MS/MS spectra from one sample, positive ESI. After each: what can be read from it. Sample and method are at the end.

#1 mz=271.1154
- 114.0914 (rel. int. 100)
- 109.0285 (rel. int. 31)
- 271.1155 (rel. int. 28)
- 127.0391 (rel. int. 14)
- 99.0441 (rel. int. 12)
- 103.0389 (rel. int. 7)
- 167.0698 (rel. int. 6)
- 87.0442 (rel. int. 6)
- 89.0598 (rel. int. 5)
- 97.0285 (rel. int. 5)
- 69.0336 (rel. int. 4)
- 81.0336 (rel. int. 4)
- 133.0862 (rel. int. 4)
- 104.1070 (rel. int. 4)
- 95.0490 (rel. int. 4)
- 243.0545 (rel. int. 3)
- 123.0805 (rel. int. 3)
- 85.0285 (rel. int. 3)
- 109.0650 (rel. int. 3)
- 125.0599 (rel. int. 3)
Tentative composition C11H20NaO6+. A better scan would help confirm this. Eluted at 1.0 min.

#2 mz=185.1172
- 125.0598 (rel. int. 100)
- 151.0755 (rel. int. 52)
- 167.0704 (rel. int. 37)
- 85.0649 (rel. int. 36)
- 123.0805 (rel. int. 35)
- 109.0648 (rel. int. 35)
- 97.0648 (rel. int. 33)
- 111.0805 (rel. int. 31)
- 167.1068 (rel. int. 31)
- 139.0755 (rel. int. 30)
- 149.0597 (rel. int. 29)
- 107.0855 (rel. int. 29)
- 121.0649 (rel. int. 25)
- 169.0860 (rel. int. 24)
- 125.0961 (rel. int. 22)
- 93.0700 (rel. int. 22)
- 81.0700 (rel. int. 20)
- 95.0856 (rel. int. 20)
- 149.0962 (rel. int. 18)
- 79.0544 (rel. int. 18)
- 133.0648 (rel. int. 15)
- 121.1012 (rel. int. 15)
Losses from the precursor: H2O to 167.1068, 2 H2O to 149.0962, C2H6O to 139.0755. Ion C10H17O3+, likely [M+H]+ of C10H16O3; structure open. (p = 0.90). Eluted at 1.0 min.

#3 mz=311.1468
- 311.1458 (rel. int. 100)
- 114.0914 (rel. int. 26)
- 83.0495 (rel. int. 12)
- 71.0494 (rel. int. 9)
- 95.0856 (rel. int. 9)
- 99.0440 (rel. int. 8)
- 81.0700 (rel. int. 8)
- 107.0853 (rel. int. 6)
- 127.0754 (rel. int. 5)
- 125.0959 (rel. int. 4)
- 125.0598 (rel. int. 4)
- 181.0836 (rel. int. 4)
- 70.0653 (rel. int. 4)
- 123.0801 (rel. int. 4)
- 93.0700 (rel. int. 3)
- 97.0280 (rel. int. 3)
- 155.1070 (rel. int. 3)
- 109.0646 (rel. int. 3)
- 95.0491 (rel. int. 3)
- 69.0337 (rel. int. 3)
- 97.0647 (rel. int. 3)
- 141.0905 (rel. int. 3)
Small ions: 155.1070 C9H15O2+, 107.0853 C8H11+, 95.0856 C7H11+, 93.0700 C7H9+, 83.0495 C5H7O+, 81.0700 C6H9+, 70.0653 C4H8N+. No confident formula. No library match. Eluted at 1.0 min.

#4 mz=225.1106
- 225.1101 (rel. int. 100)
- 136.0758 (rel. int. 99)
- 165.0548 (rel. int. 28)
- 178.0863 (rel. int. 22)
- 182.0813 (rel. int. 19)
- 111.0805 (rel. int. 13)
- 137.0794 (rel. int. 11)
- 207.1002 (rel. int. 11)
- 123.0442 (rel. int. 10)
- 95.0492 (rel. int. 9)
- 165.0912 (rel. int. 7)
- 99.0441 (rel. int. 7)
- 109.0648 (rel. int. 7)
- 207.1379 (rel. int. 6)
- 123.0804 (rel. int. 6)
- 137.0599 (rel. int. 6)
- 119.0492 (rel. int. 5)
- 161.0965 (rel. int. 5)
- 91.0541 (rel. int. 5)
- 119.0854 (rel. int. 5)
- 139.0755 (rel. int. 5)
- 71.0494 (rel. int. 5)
Losses from the precursor: H2O to 207.1002. Tentative composition C10H18NaO4+. A better scan would help confirm this. Much of the strong signal is not assigned to this ion. Eluted at 1.1 min.

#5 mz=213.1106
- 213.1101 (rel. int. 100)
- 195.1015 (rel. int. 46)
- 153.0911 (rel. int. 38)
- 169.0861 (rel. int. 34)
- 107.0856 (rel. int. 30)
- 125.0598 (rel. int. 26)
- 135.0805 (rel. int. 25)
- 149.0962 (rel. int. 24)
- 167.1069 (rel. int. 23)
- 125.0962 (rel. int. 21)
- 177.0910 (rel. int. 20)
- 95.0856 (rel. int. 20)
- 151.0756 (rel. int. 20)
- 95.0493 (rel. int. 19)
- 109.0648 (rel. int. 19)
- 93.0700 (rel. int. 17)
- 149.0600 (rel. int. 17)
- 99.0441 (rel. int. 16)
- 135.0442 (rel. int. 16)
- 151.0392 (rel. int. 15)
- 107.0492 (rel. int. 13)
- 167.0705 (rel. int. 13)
Ranked ion formulas (unconfirmed): C11H17O4+, score 0.88. Under C11H17O4+: fragment formulas: 195.1015 C11H15O3+, 169.0861 C9H13O3+, 153.0911 C9H13O2+, 149.0962 C10H13O+, 125.0598 C7H9O2+, 107.0856 C8H11+. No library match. Eluted at 1.1 min.

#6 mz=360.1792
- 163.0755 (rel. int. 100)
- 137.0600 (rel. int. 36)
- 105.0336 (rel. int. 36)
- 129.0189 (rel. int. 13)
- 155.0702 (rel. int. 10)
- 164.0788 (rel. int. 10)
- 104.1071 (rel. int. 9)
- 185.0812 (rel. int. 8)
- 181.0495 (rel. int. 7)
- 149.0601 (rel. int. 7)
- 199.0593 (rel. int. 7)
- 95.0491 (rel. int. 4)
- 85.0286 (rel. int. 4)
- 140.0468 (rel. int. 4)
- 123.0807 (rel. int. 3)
Ion C20H26NO5+, likely [M+NH4]+ of C20H22O5; structure open. Class: Benzene and substituted derivatives. (p = 0.89). Eluted at 1.1 min.
Possible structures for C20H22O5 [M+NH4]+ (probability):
  Di(propylene glycol) dibenzoate, CC(COCC(C)OC(=O)c1ccccc1)OC(=O)c1ccccc1 0.30
  2-(2-benzoyloxypropoxy)propyl benzoate, CC(COC(=O)c1ccccc1)OCC(C)OC(=O)c1ccccc1 0.14
  3-(3-benzoyloxypropoxy)propyl benzoate, O=C(OCCCOCCCOC(=O)c1ccccc1)c1ccccc1 0.08
  2-(1-benzoyloxypropan-2-yloxy)propyl benzoate, CC(COC(=O)c1ccccc1)OC(C)COC(=O)c1ccccc1 0.07
  something else 0.41

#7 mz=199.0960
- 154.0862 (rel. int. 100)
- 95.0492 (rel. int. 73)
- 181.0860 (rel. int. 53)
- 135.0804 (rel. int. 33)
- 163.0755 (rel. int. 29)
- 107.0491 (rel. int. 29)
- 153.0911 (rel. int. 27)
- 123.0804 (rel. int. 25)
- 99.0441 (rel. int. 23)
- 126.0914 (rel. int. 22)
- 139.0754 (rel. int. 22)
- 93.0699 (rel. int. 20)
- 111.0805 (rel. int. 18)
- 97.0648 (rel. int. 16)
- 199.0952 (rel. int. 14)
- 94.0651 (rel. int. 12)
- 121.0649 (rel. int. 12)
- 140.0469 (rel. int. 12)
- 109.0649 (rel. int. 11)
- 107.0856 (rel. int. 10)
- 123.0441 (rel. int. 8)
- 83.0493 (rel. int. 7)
Losses from the precursor: H2O to 181.0860, 2 H2O to 163.0755, CH2O2 to 153.0911, C2H4O2 to 139.0754. Ion C10H15O4+, likely [M+H]+ of C10H14O4; structure open. (p = 0.90). Eluted at 1.2 min.

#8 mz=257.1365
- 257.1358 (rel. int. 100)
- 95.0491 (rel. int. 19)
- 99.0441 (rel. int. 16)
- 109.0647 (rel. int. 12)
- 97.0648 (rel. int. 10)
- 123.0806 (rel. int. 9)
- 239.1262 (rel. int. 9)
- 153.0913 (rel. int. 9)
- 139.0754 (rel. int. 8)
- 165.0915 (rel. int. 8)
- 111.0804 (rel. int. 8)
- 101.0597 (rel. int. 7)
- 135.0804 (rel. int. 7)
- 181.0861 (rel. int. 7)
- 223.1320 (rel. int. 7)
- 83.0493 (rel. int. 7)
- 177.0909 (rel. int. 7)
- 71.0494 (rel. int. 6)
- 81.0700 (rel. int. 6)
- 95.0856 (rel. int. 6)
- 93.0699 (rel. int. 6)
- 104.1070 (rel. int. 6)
Losses from the precursor: H2O to 239.1262. Small ions: 104.1070 C5H14NO+, 95.0856 C7H11+, 93.0699 C7H9+, 81.0700 C6H9+. Commonly read as 104.1070 (choline), though other structures fit. No confident formula. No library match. Eluted at 1.3 min.

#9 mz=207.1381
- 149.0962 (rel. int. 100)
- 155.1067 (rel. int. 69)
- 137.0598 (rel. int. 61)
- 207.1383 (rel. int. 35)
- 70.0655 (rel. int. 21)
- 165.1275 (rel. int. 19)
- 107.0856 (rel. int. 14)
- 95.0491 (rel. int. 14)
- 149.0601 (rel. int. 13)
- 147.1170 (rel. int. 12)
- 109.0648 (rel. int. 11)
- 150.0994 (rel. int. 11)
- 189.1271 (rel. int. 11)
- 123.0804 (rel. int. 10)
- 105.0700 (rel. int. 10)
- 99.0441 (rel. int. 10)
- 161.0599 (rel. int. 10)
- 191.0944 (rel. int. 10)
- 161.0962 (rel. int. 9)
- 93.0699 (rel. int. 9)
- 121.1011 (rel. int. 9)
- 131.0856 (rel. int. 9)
Losses from the precursor: H2O to 189.1271, C2H2O to 165.1275, C2H4O2 to 147.1170. Small ions: 147.1170 C11H15+, 131.0856 C10H11+, 107.0856 C8H11+, 105.0700 C8H9+, 93.0699 C7H9+, 70.0655 C4H8N+. Commonly read as 70.0655 (proline immonium), though other structures fit. No confident formula. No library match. Eluted at 1.3 min.

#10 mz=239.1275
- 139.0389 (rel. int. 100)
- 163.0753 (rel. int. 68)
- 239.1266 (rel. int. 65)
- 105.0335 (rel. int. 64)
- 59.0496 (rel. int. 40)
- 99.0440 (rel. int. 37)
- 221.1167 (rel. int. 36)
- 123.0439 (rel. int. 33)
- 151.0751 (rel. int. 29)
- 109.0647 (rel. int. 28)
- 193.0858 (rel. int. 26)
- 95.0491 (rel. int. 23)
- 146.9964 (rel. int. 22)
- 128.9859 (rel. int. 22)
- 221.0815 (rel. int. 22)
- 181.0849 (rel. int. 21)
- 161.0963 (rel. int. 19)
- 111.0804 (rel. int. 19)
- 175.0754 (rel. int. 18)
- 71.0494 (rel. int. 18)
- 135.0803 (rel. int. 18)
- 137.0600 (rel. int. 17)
Losses from the precursor: H2O to 221.1167, C2H6O to 193.0858. Ion formula C13H19O4+; adduct and structure open. A better scan would help confirm this. (p = 0.97). Eluted at 1.4 min.

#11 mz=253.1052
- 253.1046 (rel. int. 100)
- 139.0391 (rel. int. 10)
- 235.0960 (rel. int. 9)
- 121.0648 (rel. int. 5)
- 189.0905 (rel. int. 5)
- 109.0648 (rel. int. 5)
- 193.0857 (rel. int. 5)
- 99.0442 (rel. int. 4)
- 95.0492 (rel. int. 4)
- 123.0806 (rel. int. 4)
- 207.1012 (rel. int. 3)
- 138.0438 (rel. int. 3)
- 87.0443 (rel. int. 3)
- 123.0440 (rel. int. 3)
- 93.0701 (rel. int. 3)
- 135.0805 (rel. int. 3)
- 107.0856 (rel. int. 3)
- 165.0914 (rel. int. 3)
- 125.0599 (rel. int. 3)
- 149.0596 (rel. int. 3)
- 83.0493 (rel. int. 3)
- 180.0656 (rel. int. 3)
Ion C11H18NaO5+, likely [M+Na]+ of C11H18O5; structure open. A better scan would help confirm this. (p = 0.86). Eluted at 1.4 min.

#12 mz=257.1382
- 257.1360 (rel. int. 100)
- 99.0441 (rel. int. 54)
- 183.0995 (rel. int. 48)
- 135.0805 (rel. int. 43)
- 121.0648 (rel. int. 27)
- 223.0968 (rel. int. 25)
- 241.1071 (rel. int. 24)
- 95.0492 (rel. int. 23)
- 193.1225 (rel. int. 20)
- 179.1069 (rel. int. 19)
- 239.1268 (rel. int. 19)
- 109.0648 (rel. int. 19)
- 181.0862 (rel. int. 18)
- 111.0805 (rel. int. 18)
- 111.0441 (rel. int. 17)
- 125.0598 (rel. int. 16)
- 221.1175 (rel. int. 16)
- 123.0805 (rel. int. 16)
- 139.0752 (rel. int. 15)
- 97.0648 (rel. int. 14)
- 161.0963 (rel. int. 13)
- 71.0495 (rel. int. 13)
Losses from the precursor: H2O to 239.1268, 2 H2O to 221.1175, CH2O2 + H2O to 193.1225, C6H10O4 to 111.0805. Small ions: 71.0495 C4H7O+. No confident formula. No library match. Eluted at 1.4 min.

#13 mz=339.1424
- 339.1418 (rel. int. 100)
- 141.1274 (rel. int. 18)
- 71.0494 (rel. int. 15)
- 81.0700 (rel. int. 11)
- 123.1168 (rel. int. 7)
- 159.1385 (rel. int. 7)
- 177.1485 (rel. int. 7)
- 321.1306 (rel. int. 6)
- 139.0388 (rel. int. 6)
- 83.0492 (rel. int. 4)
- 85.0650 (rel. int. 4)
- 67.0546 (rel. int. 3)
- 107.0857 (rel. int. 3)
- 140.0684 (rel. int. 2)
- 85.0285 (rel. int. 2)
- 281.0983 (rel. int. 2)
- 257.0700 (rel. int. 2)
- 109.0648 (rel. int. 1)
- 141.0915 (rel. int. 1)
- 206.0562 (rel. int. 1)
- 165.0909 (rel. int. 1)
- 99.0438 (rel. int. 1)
Losses from the precursor: H2O to 321.1306. Tentative composition C15H24NaO7+. A better scan would help confirm this. (p = 0.76). Eluted at 1.5 min.

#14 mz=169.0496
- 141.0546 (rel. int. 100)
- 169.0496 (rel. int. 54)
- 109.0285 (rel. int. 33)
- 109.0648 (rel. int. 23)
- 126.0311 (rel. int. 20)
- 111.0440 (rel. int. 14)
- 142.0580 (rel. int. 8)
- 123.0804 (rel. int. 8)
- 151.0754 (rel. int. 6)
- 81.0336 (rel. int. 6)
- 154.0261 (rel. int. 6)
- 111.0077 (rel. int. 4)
Losses from the precursor: CO to 141.0546, C2H4O2 to 109.0285. Assigned ions: 141.0546 C7H9O3+, 111.0440 C6H7O2+, 109.0285 C6H5O2+. Ion C8H9O4+, likely [M+H]+ of C8H8O4; structure open. (p = 0.82). Eluted at 1.5 min.
Possible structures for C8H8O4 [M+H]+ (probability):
  2,6-Dimethoxyquinone, COC1=CC(=O)C=C(OC)C1=O 0.30
  2,5-Dimethoxy-1,4-benzoquinone, COC1=CC(=O)C(OC)=CC1=O 0.17
  4,5-dimethoxycyclohexa-3,5-diene-1,2-dione, COC1=CC(=O)C(=O)C=C1OC 0.09
  3,5-dimethoxycyclohexa-3,5-diene-1,2-dione, COC1=CC(=O)C(=O)C(OC)=C1 0.05
  something else 0.39

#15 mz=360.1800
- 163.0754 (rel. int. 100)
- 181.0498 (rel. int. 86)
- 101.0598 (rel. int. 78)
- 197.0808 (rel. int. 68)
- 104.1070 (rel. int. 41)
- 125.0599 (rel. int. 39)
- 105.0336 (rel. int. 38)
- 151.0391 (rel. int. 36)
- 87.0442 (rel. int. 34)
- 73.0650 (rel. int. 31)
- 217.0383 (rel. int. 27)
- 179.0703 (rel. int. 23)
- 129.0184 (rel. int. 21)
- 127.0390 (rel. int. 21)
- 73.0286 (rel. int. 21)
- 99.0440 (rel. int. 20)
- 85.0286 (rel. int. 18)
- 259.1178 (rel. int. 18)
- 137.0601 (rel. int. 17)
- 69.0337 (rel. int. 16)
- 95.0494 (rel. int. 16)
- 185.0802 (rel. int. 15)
Tentative composition C20H26NO5+. (p = 0.84). Eluted at 1.5 min.

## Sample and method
Organism or sample type: Homo sapiens
Mass spectrometer: Q Exactive
Method: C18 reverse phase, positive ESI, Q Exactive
Time: day 7
Material: oral cavity swab
Extract: ethanol-water (9:1)
Repository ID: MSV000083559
